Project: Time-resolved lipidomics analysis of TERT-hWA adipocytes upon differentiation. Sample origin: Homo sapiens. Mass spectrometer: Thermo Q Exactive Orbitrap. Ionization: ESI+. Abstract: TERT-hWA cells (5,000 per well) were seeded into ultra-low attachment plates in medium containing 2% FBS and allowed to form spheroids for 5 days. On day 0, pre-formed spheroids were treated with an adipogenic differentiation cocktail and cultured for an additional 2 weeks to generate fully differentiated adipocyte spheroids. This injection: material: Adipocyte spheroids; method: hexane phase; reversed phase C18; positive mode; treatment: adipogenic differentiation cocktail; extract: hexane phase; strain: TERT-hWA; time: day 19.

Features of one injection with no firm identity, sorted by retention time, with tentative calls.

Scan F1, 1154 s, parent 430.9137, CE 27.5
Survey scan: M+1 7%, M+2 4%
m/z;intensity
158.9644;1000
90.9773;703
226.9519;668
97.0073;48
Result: Likely salt cluster ion: C6H6O12Na7+. Estimated probability 0.84.

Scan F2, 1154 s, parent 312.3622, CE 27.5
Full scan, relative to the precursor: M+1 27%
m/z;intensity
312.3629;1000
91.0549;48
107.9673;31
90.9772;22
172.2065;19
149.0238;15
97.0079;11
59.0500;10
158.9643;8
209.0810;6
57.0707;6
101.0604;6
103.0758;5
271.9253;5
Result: Tentative composition C21H46N+. This scan alone may not settle the call.

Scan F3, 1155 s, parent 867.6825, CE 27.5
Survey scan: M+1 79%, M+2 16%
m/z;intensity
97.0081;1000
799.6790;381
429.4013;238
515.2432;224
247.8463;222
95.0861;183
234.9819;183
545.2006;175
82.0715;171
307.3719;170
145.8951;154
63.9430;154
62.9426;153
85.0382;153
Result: Tentative composition C53H96KO6+. This ion alone may not settle the call. Some main peaks are unassigned, so the spectrum may be mixed.

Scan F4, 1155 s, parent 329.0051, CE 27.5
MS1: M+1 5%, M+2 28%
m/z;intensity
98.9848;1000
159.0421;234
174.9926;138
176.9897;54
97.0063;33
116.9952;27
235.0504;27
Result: Tentative composition C9H19Cl3O4P+. What was isolated is the M+2 isotope of that ion.

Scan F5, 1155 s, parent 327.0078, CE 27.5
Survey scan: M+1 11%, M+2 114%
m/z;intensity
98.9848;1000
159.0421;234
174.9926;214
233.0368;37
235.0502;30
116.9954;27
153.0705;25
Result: Tentative composition C9H19Cl3O4P+.

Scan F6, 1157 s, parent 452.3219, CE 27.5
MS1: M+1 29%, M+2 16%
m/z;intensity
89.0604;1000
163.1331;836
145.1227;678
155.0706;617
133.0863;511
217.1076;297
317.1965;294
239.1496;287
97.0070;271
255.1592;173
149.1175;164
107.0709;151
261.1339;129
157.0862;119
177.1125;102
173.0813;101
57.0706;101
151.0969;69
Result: [M+NH4]+ of C22H42O8, probably Bis[2-(2-butoxyethoxy)ethyl] hexandioate, CCCCOCCOCCOC(=O)CCCCC(=O)OCCOCCOCCCC. Estimated probability 0.71.
Structure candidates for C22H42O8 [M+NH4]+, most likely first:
- Bis[2-(2-butoxyethoxy)ethyl] hexandioate, CCCCOCCOCCOC(=O)CCCCC(=O)OCCOCCOCCCC 71%
- something else 29%
Fragment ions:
- 239.1496 = C10H23O6+
- 217.1076 = C10H17O5+
- 177.1125 = C8H17O4+
- 173.0813 = C8H13O4+
- 163.1331 = C8H19O3+
- 157.0862 = C8H13O3+
- 155.0706 = C8H11O3+
- 151.0969 = C6H15O4+
- 149.1175 = C7H17O3+
- 145.1227 = C8H17O2+
- 133.0863 = C6H13O3+
- 107.0709 = C4H11O3+
- 89.0604 = C4H9O2+
- 57.0706 = C4H9+

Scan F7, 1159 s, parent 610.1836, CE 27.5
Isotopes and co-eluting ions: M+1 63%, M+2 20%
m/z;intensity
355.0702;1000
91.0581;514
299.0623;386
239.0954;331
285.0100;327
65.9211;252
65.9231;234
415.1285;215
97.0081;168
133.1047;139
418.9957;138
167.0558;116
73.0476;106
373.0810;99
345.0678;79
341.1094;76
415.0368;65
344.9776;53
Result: Likely siloxane background ion. Estimated probability 0.95.

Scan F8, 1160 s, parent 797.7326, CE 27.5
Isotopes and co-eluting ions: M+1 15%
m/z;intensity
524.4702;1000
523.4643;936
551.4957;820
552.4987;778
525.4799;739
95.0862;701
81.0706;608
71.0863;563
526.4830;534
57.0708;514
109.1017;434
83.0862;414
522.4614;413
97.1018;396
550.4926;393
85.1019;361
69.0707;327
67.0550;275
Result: Tentative composition C48H97N2O6+. This ion alone may not settle the call.

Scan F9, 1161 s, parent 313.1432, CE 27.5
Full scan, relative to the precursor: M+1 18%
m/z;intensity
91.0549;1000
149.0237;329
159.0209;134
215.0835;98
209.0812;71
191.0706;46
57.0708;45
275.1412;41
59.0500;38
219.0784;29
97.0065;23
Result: Likely Benzyl butyl phthalate, CCCCOC(=O)c1ccccc1C(=O)OCc1ccccc1 or a close isomer (C19H20O4, [M+H]+). Likely class: Benzene and substituted derivatives. Estimated probability 0.83.
Structure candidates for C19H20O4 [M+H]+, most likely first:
- Benzyl butyl phthalate, CCCCOC(=O)c1ccccc1C(=O)OCc1ccccc1 83%
- something else 17%
Fragment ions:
- 209.0812 = C11H13O4+
- 191.0706 = C11H11O3+
- 149.0237 = C8H5O3+
- 91.0549 = C7H7+
- 57.0708 = C4H9+

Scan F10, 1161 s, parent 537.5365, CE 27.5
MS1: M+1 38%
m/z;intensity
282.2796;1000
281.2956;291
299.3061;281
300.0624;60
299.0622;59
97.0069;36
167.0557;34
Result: Tentative composition C34H69N2O2+. This spectrum alone may not be enough to confirm it. Estimated probability 0.84.
Structure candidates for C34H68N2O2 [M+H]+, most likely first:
- N-[2-(hexadecanoylamino)ethyl]hexadecanamide, CCCCCCCCCCCCCCCC(=O)NCCNC(=O)CCCCCCCCCCCCCCC 48%
- something else 52%
Fragment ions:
- 299.3061 = C18H39N2O+
- 282.2796 = C18H36NO+
- 281.2956 = C18H37N2+

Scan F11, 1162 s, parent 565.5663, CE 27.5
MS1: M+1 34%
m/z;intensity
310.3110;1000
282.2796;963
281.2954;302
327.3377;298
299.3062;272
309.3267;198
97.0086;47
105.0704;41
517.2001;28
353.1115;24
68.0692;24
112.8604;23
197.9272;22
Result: Likely N-[2-(hexadecanoylamino)ethyl]octadecanamide, CCCCCCCCCCCCCCCCCC(=O)NCCNC(=O)CCCCCCCCCCCCCCC or a close isomer (C36H72N2O2, [M+H]+). Likely class: Fatty Acyls. Estimated probability 0.73.
Structure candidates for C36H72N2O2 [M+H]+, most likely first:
- N-[2-(hexadecanoylamino)ethyl]octadecanamide, CCCCCCCCCCCCCCCCCC(=O)NCCNC(=O)CCCCCCCCCCCCCCC 73%
- something else 27%
Fragment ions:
- 327.3377 = C20H43N2O+
- 310.3110 = C20H40NO+
- 309.3267 = C20H41N2+
- 299.3062 = C18H39N2O+
- 282.2796 = C18H36NO+
- 281.2954 = C18H37N2+
- 105.0704 = C8H9+

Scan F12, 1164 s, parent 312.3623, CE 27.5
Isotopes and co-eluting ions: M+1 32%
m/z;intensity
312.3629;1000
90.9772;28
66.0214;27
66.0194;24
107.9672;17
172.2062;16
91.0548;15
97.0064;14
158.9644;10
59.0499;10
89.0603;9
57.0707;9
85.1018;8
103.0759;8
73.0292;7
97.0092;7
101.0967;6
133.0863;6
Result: Tentative composition C21H46N+. This scan alone may not settle the call.

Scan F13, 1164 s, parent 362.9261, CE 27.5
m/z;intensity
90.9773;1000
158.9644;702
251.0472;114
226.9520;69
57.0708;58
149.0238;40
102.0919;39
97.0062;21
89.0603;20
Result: Likely salt cluster ion: C5H5O10Na6+. Estimated probability 0.94.

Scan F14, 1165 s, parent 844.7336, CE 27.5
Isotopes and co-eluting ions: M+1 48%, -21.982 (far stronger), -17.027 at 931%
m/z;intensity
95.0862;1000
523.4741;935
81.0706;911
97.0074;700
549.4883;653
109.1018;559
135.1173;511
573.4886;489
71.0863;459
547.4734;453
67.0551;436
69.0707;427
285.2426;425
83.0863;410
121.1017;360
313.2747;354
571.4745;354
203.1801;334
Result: Fragments with one fitting formula: 135.1173 C10H15+, 121.1017 C9H13+, 109.1018 C8H13+, 95.0862 C7H11+, 83.0863 C6H11+, 81.0706 C6H9+, 71.0863 C5H11+. Formula: undetermined. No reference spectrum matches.

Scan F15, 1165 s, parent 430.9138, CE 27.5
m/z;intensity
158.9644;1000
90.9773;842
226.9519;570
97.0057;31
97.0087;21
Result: Likely salt cluster ion: C6H6O12Na7+. Estimated probability 0.84.
